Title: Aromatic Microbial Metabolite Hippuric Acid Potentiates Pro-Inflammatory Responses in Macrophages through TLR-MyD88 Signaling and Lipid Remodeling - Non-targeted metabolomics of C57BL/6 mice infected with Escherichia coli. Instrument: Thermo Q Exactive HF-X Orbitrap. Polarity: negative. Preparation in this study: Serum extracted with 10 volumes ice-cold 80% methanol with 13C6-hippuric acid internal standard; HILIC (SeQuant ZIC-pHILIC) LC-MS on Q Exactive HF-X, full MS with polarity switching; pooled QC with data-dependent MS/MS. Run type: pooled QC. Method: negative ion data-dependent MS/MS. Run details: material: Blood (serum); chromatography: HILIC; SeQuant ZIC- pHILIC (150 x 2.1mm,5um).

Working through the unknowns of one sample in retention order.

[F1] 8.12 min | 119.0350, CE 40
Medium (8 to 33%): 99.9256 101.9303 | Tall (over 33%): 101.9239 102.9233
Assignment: Likely inorganic or metal-containing ion. (p = 0.80) The spectrum may be mixed.

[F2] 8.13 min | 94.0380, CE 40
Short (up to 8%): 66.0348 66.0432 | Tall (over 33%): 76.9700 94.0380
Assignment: Ion formula probably C6H5O-. The selected precursor is its M+1 isotope peak.

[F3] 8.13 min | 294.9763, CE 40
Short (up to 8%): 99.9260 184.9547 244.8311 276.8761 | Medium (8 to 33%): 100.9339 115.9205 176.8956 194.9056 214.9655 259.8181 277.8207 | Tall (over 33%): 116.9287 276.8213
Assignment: Likely inorganic or metal-containing ion. (p = 0.80) The spectrum may be mixed.

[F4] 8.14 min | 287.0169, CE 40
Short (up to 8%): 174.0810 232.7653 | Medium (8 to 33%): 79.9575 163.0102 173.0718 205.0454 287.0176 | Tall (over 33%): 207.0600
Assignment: Ranked ion formulas (unconfirmed): C10H11N2O4S2-, score 0.83. Top candidate: [M-H]- of C10H12N2O4S2. Under C10H11N2O4S2-: fragments: 207.0600 C10H11N2OS-, 173.0718 C10H9N2O-. Mass differences fit SO3 to 207.0600.

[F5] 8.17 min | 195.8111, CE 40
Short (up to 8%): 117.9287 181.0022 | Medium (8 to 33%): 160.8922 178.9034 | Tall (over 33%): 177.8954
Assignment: Likely inorganic or metal-containing ion. (p = 0.80)

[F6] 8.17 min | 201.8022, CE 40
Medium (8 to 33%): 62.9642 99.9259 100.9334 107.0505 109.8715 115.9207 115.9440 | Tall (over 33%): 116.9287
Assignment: Likely inorganic or metal-containing ion. (p = 0.80)

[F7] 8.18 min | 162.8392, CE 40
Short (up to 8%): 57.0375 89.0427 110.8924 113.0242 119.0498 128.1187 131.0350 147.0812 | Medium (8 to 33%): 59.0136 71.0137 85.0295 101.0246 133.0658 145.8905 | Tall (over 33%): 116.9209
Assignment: Unassigned.

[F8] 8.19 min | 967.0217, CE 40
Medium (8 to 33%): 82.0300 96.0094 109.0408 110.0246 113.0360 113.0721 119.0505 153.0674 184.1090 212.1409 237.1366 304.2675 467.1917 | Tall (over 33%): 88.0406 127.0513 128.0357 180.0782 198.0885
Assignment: Unknown. The spectrum may be mixed.

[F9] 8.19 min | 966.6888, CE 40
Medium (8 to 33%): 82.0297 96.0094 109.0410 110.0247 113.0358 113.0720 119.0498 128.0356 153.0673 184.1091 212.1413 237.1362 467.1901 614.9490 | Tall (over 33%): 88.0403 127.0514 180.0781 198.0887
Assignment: Unassigned. The spectrum may be mixed.

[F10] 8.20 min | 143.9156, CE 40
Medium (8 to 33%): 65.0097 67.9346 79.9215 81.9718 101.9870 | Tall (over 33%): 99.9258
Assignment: Likely inorganic or metal-containing ion. (p = 0.65)

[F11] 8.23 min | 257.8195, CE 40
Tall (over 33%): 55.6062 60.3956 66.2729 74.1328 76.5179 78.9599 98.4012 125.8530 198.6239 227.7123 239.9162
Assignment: Likely inorganic or metal-containing ion. A better scan would help confirm this. (p = 0.78)

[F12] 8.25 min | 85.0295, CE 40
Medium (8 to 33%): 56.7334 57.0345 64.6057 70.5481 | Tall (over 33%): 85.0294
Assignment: Composition C4H5O2-; not identified further. A better scan would help confirm this.

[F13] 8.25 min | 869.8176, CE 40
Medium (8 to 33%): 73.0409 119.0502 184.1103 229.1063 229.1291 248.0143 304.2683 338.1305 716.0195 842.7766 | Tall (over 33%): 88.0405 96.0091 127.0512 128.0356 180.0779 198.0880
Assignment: No confident match or formula. The spectrum may be mixed.

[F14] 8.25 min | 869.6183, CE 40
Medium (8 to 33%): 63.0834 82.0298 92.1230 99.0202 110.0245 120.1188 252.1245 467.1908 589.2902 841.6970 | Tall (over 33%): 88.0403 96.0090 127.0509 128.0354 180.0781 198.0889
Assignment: Unknown. The spectrum may be mixed.

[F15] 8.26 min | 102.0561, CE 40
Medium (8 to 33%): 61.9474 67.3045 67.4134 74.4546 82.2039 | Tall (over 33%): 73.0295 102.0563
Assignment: Composition C4H8NO2-; not identified further. A better scan would help confirm this.

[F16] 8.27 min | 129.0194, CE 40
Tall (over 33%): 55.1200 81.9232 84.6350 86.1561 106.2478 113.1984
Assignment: Composition C5H5O4-; not identified further. This ion alone may not settle the call. Some main peaks are unassigned, so the spectrum may be mixed. The spectrum may be mixed.

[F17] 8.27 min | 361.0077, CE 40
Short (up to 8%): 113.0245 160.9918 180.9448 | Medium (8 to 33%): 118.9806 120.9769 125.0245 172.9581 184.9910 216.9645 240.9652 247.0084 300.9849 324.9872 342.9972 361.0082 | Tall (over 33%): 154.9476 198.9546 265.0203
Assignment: Likely inorganic or metal-containing ion. (p = 0.80)

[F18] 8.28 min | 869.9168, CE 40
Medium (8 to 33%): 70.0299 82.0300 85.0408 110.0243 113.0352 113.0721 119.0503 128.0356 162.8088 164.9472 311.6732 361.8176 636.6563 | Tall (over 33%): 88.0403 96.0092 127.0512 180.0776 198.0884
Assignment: No confident match or formula. The spectrum may be mixed.

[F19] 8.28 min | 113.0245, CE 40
Medium (8 to 33%): 55.0188 [C3H3O- (loss of C2H2O2)] 57.0343 [C3H5O- (loss of C2O2)] 113.0245 [C5H5O3- precursor] | Tall (over 33%): 68.9958 85.0296 [C4H5O2- (loss of CO)]
Assignment: Likely formula C5H6O3 ([M-H]-, ion C5H5O3-). (p = 0.87).
Chance of each structure for C5H6O3 [M-H]-: CC1=C(O)C(=O)CO1 18%; 2-oxopent-4-enoate, C=CCC(=O)C(=O)O 5%; 3-hydroxy-4-methyl-2H-furan-5-one, CC1=C(O)COC1=O 4%; 5-hydroxy-2-oxopent-3-enal, O=CC(=O)C=CCO 4%; 1,5-dihydroxypenta-1,4-dien-3-one, O=C(C=CO)C=CO 4%; not listed 65%

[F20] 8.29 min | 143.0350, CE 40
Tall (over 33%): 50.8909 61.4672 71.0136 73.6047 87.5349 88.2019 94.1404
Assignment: Ion formula probably C6H7O4-. A better scan would help confirm this. The spectrum may be mixed.

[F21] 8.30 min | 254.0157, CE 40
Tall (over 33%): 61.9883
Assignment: Ranked ion formulas (unconfirmed): C7H12NO5S2-, score 0.11.

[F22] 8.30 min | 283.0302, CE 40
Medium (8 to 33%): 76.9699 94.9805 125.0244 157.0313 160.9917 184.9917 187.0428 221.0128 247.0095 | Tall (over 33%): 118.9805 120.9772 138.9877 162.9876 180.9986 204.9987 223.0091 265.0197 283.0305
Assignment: Mass differences fit H2O to 265.0197, 2 H2O to 247.0095, C2H4O2 to 223.0091, C6H10O5 to 120.9772.

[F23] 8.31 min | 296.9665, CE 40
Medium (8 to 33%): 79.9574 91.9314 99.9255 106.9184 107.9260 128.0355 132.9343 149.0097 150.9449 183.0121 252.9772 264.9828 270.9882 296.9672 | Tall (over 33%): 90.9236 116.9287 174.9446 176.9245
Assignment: Likely inorganic or metal-containing ion. (p = 0.80) The spectrum may be mixed.

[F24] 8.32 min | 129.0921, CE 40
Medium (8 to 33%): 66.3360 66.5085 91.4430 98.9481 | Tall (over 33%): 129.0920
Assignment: Ion formula probably C7H13O2-. A better scan would help confirm this. The spectrum may be mixed.

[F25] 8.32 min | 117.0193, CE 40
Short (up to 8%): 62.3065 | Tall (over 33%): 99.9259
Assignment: Ion formula probably C4H5O4-. This ion alone may not settle the call. The spectrum may be mixed.
